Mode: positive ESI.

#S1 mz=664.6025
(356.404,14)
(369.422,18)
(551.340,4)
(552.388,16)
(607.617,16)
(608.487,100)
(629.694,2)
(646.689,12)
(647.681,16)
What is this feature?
Ion formula probably C45H78NO2+. A better scan would help confirm this. Much of the strong signal is not assigned to this ion. It comes off at 72.1 min.

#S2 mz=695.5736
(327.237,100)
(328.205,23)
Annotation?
Composition C47H76NaO2+; not identified further. A better scan would help confirm this. Much of the strong signal is not assigned to this ion. It comes off at 72.2 min.

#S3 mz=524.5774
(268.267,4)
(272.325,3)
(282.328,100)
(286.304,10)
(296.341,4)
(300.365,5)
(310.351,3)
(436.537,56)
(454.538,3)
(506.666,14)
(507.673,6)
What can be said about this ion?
Likely formula C35H74NO ([M]+, ion C35H74NO+). Class: Organonitrogen compounds. A better scan would help confirm this. It comes off at 72.0 min.

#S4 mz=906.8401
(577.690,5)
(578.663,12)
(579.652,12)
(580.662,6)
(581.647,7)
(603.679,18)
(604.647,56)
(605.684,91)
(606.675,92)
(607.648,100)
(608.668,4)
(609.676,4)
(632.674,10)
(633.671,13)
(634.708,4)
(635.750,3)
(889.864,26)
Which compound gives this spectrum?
Ion formula probably C57H110NO6+. What was isolated is the M+2 isotope of that ion. It comes off at 72.2 min.

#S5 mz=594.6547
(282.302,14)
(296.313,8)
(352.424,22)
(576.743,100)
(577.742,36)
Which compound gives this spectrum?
Ion formula probably C40H84NO+. A better scan would help confirm this. It comes off at 72.2 min.

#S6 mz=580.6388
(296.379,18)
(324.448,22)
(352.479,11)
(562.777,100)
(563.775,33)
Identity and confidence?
Likely inorganic or metal-containing ion. A better scan would help confirm this. It comes off at 72.1 min.

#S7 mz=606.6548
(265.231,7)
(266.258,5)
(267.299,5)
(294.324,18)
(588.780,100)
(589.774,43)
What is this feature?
Likely inorganic or metal-containing ion. It comes off at 72.1 min.

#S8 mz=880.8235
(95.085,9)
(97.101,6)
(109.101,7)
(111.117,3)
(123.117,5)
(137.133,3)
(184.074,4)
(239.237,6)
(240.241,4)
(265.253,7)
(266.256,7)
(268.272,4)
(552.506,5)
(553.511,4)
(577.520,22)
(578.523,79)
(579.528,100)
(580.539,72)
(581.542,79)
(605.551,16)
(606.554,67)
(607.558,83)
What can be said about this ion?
Composition C55H108NO6+; not identified further. What was isolated is the M+2 isotope of that ion. It comes off at 72.1 min.

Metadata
Species: Homo sapiens
Instrument: LTQ Orbitrap Velos
Method: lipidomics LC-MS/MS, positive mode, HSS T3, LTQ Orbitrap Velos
Time: 12 h
Material: primary lung fibroblasts
Treatment: icMERS-CoV infection
Dataset: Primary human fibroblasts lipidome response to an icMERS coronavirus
